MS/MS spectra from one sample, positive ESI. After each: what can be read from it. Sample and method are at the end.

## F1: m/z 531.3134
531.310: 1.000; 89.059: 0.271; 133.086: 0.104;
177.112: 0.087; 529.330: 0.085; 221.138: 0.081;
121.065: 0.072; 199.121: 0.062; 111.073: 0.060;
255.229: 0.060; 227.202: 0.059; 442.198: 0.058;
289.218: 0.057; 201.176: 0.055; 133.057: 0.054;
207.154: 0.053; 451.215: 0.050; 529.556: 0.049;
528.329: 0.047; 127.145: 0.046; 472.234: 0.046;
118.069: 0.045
Fragments with one fitting formula: 121.065 C8H9O+, 89.059 C4H9O2+. Possible markers: 89.059 (polyethylene glycol unit). RT 6.1 min.

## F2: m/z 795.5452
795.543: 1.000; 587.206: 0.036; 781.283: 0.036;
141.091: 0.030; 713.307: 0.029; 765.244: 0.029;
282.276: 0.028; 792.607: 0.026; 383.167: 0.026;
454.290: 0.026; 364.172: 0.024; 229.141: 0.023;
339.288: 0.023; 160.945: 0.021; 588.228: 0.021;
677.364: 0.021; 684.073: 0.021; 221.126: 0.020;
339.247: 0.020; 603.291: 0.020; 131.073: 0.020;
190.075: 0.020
Best ion formula, uncertain: C39H80NaO14+. This ion alone may not settle the call. RT 5.8 min.

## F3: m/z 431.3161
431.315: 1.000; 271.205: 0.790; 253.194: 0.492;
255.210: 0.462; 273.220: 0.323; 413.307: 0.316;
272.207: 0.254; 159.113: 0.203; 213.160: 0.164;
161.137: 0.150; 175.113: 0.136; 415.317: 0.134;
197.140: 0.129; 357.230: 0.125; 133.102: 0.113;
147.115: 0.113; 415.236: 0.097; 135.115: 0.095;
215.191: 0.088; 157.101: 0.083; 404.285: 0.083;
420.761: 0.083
Ion C27H43O4+, likely [M+H]+ of C27H42O4; structure open. Class: Steroids and steroid derivatives. RT 6.1 min.
Fragment ions: m/z 133.102 C10H13+ | m/z 157.101 C12H13+ | m/z 253.194 C19H25+ | m/z 255.210 C19H27+ | m/z 271.205 C19H27O+ | m/z 273.220 C19H29O+ | m/z 413.307 C27H41O3+ loss of H2O | m/z 431.315 C27H43O4+ precursor
Possible structures for C27H42O4 [M+H]+ (probability): Isonarthogenin, CC1C2C(CC3C4CC=C5CC(O)CCC5(C)C4CCC32C)OC12CCC(CO)CO2 0.05 | CC1C2C(CC3C4CCC5CC(O)CCC5(C)C4C=CC32C)OC12CCC(C)(O)CO2 0.05 | CC(C=O)CCC1(O)OC2CC3C4CC=C5CC(O)CCC5(C)C4CCC3(C)C2C1C 0.04 | Nuatigenin, CC1C2C(CC3C4CC=C5CC(O)CCC5(C)C4CCC32C)OC12CCC(C)(CO)O2 0.03 | CC(CCC1OC2CC3C4CC=C5CC(O)CCC5(C)C4CCC3(C)C2C1C)C(=O)O 0.03 | not listed 0.80

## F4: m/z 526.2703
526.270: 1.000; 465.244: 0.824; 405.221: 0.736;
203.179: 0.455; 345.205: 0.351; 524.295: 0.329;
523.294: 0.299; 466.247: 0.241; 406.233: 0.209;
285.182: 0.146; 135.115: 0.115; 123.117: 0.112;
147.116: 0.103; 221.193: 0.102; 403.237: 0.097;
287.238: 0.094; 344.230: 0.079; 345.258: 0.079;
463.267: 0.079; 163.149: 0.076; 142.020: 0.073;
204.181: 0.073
Fragments with one fitting formula: 147.116 C11H15+, 123.117 C9H15+. RT 5.8 min.

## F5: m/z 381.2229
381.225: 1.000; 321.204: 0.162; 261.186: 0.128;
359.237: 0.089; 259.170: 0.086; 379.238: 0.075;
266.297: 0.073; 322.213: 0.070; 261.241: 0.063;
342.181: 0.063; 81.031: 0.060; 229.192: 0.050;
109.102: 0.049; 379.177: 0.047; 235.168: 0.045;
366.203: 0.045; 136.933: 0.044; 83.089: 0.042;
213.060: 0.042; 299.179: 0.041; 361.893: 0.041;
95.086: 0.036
Best ion formula, uncertain: C19H34NaO6+. This scan alone may not settle the call. RT 6.1 min.
Fragment ions: m/z 81.031 C3H6NaO+ | m/z 95.086 C7H11+ | m/z 109.102 C8H13+ | m/z 259.170 C17H23O2+ | m/z 261.186 C17H25O2+ | m/z 261.241 C15H33O3+ | m/z 381.225 C19H34NaO6+ precursor

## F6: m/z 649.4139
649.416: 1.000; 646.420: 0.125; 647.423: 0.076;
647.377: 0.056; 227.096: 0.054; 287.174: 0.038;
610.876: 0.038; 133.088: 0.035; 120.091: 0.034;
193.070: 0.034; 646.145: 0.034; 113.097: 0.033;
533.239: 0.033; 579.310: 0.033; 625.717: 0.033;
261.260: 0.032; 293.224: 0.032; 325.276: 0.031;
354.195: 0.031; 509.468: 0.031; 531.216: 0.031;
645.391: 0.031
Composition C31H62NaO12+; not identified further. This ion alone may not settle the call. RT 5.9 min.

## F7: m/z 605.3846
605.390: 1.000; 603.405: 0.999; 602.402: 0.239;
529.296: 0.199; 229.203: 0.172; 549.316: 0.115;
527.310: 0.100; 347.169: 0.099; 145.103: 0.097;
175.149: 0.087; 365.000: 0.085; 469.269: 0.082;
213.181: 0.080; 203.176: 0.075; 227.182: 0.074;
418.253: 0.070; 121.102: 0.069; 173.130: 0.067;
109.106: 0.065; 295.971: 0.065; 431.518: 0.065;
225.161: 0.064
Composition C29H58NaO11+; not identified further. This ion alone may not settle the call. Much of the strong signal is not assigned to this ion. RT 6.0 min.

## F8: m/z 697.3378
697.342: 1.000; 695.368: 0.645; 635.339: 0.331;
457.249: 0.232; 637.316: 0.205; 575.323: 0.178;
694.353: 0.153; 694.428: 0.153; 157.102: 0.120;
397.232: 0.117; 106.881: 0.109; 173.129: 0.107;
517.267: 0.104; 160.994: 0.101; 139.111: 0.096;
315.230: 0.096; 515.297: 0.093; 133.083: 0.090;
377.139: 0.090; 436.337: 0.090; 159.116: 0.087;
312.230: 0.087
Best ion formula, uncertain: C33H54NaO14+. This scan alone may not settle the call. RT 6.0 min.

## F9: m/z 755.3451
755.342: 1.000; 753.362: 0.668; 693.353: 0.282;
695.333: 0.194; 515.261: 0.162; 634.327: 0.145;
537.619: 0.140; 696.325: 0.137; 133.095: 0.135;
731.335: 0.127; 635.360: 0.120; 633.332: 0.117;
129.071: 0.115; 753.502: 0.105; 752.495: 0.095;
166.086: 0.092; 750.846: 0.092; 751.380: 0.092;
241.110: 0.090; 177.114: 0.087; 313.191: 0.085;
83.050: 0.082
Fragments with one fitting formula: 129.071 C10H9+, 83.050 C5H7O+. RT 5.8 min.

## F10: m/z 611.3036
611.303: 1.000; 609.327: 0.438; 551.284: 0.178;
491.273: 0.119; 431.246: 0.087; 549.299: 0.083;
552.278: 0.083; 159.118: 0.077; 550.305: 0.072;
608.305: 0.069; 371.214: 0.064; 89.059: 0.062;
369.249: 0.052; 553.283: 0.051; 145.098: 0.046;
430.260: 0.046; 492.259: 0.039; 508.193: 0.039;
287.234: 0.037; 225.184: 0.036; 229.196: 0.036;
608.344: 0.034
Best ion formula, uncertain: C29H48NaO12+. This scan alone may not settle the call. RT 5.9 min.

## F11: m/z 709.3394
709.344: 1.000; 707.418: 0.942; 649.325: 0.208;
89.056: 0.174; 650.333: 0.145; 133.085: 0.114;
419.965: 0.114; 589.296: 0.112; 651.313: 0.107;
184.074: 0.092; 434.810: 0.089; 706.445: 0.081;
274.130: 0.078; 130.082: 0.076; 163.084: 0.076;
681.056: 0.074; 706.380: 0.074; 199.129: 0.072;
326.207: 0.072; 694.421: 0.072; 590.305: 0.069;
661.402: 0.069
Best ion formula, uncertain: C34H54NaO14+. This scan alone may not settle the call. RT 6.0 min.

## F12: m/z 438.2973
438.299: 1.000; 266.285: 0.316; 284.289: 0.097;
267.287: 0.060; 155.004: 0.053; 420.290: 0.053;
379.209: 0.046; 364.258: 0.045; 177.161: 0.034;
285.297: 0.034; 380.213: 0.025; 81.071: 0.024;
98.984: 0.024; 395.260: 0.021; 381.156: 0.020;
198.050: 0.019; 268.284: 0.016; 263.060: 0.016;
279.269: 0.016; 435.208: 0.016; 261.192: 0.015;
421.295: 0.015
A weak lead: LPE O-16:1, C21H44NO6P, [M+H]+. RT 6.0 min.

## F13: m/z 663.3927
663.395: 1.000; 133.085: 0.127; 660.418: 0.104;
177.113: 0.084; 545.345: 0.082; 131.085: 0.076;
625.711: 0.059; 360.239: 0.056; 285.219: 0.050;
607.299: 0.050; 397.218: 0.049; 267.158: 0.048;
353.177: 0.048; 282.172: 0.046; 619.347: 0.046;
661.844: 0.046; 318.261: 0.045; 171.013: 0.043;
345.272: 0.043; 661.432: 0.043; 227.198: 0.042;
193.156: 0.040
Best ion formula, uncertain: C33H59O13+. This scan alone may not settle the call. RT 6.0 min.

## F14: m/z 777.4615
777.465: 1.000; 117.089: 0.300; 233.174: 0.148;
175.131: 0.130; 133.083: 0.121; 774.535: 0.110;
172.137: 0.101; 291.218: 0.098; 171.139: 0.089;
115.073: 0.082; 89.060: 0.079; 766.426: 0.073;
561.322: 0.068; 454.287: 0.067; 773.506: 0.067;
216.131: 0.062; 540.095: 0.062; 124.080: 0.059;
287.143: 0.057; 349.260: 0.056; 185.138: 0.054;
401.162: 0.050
Best ion formula, uncertain: C37H70NaO15+. This ion alone may not settle the call. RT 5.8 min.

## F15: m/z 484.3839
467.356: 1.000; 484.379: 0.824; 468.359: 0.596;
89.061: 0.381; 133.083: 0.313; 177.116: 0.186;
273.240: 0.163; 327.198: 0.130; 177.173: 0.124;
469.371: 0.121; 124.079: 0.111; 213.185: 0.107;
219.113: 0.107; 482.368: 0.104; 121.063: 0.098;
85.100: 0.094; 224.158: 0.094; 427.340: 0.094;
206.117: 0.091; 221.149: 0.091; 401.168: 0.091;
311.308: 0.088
Best ion formula, uncertain: C24H54NO8+. This scan alone may not settle the call. RT 5.9 min.

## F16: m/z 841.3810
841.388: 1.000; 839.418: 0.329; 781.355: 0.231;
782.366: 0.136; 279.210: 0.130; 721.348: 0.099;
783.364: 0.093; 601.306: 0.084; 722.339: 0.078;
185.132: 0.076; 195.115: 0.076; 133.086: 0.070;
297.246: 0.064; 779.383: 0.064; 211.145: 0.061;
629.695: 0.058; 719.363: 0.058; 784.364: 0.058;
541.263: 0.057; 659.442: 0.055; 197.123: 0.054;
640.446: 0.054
Best ion formula, uncertain: C39H62NaO18+. This ion alone may not settle the call. RT 6.0 min.
Fragment ions: m/z 133.086 C6H13O3+ | m/z 185.132 C14H17+ | m/z 279.210 C21H27+ | m/z 779.383 C38H60NaO15+ loss of CH2O3 | m/z 781.355 C37H58NaO16+ loss of C2H4O2 | m/z 841.388 C39H62NaO18+ precursor

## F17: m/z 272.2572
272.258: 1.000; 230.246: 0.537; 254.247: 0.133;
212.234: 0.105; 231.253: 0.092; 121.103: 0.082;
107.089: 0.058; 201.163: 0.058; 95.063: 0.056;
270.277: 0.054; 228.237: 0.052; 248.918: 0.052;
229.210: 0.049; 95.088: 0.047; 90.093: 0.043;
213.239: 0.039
Composition C16H34NO2+; not identified further. This scan alone may not settle the call. RT 6.0 min.
Fragment ions: m/z 230.246 C14H32NO+ loss of C2H2O | m/z 254.247 C16H32NO+ loss of H2O | m/z 272.258 C16H34NO2+ precursor
Possible structures for C16H33NO2 [M+H]+ (probability): N-dodecyl-N-(2-hydroxyethyl)acetamide, CCCCCCCCCCCCN(CCO)C(C)=O 0.11 | not listed 0.89

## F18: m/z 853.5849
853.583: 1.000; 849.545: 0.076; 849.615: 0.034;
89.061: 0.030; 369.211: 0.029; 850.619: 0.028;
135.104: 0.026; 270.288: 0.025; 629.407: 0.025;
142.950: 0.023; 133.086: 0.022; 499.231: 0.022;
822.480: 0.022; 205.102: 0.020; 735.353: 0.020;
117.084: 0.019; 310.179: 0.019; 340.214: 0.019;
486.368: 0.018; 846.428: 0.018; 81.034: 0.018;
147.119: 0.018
Best ion formula, uncertain: C42H86NaO15+. This ion alone may not settle the call. RT 6.1 min.

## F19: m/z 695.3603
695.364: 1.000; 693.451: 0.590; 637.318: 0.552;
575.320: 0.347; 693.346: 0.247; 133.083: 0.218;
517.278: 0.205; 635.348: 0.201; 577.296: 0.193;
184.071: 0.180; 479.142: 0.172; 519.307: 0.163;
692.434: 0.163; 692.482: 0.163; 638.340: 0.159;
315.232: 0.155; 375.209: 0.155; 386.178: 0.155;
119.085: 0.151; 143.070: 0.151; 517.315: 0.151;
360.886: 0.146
Not annotated. RT 6.0 min.

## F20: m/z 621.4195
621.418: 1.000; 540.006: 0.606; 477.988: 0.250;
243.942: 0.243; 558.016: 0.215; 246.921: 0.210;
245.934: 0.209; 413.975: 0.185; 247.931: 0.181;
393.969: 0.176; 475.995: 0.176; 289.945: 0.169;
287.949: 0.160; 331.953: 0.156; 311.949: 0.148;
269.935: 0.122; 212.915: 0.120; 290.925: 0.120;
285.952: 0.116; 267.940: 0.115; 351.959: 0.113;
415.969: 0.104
Best ion formula, uncertain: C30H62NaO11+. This ion alone may not settle the call. Much of the strong signal is not assigned to this ion. RT 5.9 min.

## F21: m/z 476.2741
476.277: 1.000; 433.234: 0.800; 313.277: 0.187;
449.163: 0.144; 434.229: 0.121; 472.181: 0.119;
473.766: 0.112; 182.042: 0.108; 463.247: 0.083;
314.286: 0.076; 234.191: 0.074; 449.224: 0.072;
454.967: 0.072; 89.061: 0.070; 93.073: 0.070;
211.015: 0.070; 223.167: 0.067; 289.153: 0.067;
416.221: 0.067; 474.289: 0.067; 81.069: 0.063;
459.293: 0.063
A weak lead: LPE 16:0, C21H44NO7P, [M+Na]+. RT 5.8 min.
Fragment ions: m/z 81.069 C6H9+ | m/z 289.153 C12H27NaO4P+ | m/z 433.234 C19H39NaO7P+ loss of C2H5N | m/z 434.229 C18H38NNaO7P+ loss of C3H6 | m/z 476.277 C21H44NNaO7P+ precursor

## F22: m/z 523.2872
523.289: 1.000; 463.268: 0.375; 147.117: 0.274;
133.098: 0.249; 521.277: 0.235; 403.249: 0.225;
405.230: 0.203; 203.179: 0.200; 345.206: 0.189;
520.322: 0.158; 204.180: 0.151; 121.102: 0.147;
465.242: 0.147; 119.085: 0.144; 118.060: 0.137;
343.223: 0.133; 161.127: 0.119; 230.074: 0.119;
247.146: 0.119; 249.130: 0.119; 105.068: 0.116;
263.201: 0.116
Best ion formula, uncertain: C26H44NaO9+. This scan alone may not settle the call. RT 5.8 min.

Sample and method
Source: Homo sapiens
Mass spectrometer: maXis impact HD
Material: stool (fecal swab)
Method: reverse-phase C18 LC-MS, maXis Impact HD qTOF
Extract: 90% ethanol-water
Dataset: American Gut Phase 1 - Metabolomics
MassIVE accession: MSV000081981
